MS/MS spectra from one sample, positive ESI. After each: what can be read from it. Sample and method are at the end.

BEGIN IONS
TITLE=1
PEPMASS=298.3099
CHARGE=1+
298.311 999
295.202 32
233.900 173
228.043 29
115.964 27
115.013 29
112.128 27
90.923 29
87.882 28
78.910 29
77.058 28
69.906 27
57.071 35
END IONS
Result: The ion is C19H40NO+. This scan alone may not settle the call. RT = 8.6 min

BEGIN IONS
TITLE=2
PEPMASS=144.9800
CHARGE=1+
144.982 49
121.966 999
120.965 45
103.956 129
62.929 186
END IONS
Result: Reads as inorganic or metal-containing ion. RT = 8.6 min

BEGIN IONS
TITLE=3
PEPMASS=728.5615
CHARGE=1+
390.278 304 C20H41NO4P+
339.290 999 C21H39O3+
292.300 101 C20H38N+
276.979 75
139.982 56
95.085 89 C7H11+
83.086 84 C6H11+
81.070 271 C6H9+
69.070 64 C5H9+
57.070 82 C4H9+
END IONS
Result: C41H79NO7P+; most likely C41H78NO7P as [M+H]+. No structure assigned. This scan alone may not settle the call. RT = 8.6 min

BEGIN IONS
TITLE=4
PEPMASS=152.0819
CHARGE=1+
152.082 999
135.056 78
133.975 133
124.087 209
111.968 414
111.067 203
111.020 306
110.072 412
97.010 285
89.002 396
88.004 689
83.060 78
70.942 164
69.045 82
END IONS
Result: Ion formula probably C7H10N3O+. RT = 8.6 min

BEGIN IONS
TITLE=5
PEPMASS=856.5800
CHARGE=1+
814.295 66
742.993 62
231.761 55
220.060 61 C11H10NO4+
184.073 999
175.133 61 C9H19O3+
146.981 102 C2H5NaO4P+
86.097 300 C5H12N+
END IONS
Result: Ion formula probably C48H84NNaO8P+. RT = 8.6 min

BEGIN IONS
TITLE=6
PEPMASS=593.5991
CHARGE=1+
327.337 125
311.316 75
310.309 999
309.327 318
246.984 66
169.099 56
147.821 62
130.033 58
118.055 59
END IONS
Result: Ion formula probably C38H77N2O2+. The call may need more than this one scan. RT = 8.7 min

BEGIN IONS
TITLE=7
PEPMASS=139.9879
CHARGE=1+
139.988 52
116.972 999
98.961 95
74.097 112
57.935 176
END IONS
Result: Reads as inorganic or metal-containing ion. This scan alone may not settle the call. RT = 8.7 min

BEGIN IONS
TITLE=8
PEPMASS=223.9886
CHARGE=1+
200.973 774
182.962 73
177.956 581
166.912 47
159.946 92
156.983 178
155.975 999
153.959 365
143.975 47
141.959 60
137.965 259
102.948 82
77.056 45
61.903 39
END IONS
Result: Reads as inorganic or metal-containing ion. RT = 8.7 min

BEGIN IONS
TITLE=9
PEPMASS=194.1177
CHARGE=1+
194.118 999 precursor
148.977 26
135.044 618 C8H7O2+ (loss of C3H9N)
107.049 30 C7H7O+ (loss of C4H9NO)
58.066 197 C3H8N+ (loss of C8H8O2)
END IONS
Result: [M]+ of C11H16NO2; best candidate, uncertain: (4-carboxyphenyl)methyl-trimethylazanium, C[N+](C)(C)Cc1ccc(C(=O)O)cc1. RT = 8.7 min.
Chance of each structure for C11H16NO2 [M]+: 58% (4-carboxyphenyl)methyl-trimethylazanium, C[N+](C)(C)Cc1ccc(C(=O)O)cc1; 6% (3-carboxyphenyl)methyl-trimethylazanium, C[N+](C)(C)Cc1cccc(C(=O)O)c1; 36% other

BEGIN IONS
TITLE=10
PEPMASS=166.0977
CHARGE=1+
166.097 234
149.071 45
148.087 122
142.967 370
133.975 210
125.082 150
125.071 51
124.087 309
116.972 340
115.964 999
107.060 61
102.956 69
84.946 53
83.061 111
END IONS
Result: Ion formula probably C8H12N3O+. This scan alone may not settle the call. Much of the strong signal is not assigned to this ion. RT = 8.8 min

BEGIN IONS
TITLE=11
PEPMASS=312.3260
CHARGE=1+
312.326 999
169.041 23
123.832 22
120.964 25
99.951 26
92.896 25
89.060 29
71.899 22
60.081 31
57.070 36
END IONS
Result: Ion formula probably C20H42NO+. RT = 8.8 min

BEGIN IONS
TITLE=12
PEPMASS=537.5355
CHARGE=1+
308.798 52
299.304 102
298.927 48
282.279 999 C18H36NO+
281.294 266
184.831 59
173.986 46
132.825 48
79.104 44
78.063 41
END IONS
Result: Tentatively N-[2-(hexadecanoylamino)ethyl]hexadecanamide, CCCCCCCCCCCCCCCC(=O)NCCNC(=O)CCCCCCCCCCCCCCC or a related isomer (C34H68N2O2, [M+H]+). Likely class: Fatty Acyls. This scan alone may not settle the call. RT = 8.8 min.
Chance of each structure for C34H68N2O2 [M+H]+: 62% N-[2-(hexadecanoylamino)ethyl]hexadecanamide, CCCCCCCCCCCCCCCC(=O)NCCNC(=O)CCCCCCCCCCCCCCC; 38% other

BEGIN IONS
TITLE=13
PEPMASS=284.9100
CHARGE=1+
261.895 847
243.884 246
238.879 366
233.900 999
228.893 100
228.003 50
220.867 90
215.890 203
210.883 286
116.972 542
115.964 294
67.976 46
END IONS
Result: Reads as inorganic or metal-containing ion. RT = 8.8 min

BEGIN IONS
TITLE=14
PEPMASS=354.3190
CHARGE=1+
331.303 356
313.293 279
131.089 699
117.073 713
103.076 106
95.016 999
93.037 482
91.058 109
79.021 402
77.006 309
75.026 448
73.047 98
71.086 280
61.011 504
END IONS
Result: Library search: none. No formula scored well. Fragments with one fitting formula: 103.076 C5H11O2+, 71.086 C5H11+. RT = 8.8 min

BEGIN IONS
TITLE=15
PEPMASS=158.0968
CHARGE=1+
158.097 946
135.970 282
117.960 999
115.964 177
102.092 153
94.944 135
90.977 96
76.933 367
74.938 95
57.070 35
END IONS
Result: Reads as inorganic or metal-containing ion. RT = 8.8 min

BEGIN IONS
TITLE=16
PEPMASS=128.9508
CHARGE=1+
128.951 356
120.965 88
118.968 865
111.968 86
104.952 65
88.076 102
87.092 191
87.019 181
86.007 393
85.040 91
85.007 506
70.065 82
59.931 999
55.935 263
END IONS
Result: Reads as inorganic or metal-containing ion. RT = 8.8 min

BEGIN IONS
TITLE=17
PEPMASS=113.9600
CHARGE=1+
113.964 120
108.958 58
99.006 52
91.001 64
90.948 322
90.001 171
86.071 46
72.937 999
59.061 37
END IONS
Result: Reads as inorganic or metal-containing ion. RT = 8.8 min

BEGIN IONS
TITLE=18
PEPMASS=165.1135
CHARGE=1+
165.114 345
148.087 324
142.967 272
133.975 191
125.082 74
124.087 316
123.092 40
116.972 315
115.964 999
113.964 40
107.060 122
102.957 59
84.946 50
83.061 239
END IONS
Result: Ion formula probably C8H13N4+. Much of the strong signal is not assigned to this ion. RT = 8.8 min

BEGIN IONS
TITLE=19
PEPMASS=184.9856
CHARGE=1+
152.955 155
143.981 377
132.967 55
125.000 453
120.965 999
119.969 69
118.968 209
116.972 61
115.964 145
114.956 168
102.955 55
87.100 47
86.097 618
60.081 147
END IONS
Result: Reads as inorganic or metal-containing ion. RT = 8.8 min

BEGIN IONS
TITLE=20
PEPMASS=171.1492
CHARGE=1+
171.149 999 precursor
148.977 38
148.962 30
139.987 40
121.957 45
116.972 307
89.071 957 C3H9N2O+ (loss of C6H10)
83.086 198 C6H11+ (loss of C3H8N2O)
72.937 51
72.045 645 C3H6NO+ (loss of C6H13N)
55.055 76 C4H7+ (loss of C5H12N2O)
END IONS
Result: [M+H]+ of C9H18N2O; best candidate, uncertain: 3-Cyclohexyl-1,1-dimethylurea, CN(C)C(=O)NC1CCCCC1. RT = 8.9 min.
Chance of each structure for C9H18N2O [M+H]+: 58% 3-Cyclohexyl-1,1-dimethylurea, CN(C)C(=O)NC1CCCCC1; 42% other

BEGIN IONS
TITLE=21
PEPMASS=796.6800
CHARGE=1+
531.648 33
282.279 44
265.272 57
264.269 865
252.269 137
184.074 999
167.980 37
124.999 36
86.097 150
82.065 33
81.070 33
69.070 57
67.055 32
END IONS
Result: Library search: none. No formula scored well. Fragments with one fitting formula: 86.097 C5H12N+, 69.070 C5H9+. RT = 8.9 min

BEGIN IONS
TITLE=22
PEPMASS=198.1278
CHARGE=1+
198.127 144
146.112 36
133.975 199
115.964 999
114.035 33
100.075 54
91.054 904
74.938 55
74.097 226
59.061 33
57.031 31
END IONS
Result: The ion is C14H16N+. RT = 8.9 min

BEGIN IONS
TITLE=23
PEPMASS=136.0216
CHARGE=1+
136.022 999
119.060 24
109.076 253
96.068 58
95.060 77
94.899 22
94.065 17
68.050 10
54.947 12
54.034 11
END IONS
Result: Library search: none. No formula scored well. RT = 8.9 min

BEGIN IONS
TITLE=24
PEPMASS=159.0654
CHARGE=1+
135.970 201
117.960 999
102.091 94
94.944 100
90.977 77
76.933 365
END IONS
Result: Reads as inorganic or metal-containing ion. RT = 8.9 min

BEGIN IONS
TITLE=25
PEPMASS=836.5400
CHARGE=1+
185.077 154
184.073 999 C5H15NO4P+
125.000 66 C2H6O4P+
86.097 134 C5H12N+
END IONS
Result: Ion formula probably C46H79NO10P+. This scan alone may not settle the call. RT = 8.9 min

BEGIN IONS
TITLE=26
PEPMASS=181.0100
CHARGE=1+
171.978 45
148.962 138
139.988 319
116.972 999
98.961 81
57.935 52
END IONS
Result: Reads as inorganic or metal-containing ion. RT = 8.9 min

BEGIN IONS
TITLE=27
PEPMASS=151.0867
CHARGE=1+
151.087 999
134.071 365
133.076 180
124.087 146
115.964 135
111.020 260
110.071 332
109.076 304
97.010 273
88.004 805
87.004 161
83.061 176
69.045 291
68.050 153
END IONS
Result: C8H11N2O+; most likely C8H10N2O as [M+H]+. No structure assigned. RT = 9.0 min

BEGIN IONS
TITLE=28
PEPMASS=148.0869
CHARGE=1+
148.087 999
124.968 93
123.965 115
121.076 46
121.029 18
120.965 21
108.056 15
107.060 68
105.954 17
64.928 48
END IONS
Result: Ion formula probably C8H10N3+. RT = 9.0 min

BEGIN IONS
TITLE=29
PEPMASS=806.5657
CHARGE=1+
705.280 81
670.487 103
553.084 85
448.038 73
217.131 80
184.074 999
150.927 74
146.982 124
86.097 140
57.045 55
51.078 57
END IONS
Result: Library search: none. No formula scored well. Fragments with one fitting formula: 86.097 C5H12N+, 57.045 C2H5N2+. RT = 9.0 min

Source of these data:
Organism or sample type: Mus musculus
Mass spectrometer: Q Exactive
Preparation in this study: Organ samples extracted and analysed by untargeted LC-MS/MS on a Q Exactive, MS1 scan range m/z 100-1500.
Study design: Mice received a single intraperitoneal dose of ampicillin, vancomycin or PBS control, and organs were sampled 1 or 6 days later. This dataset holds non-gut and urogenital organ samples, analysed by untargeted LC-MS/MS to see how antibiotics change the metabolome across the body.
Sex: female
Data set: ABX 3D Mouse Plates 22-28
MassIVE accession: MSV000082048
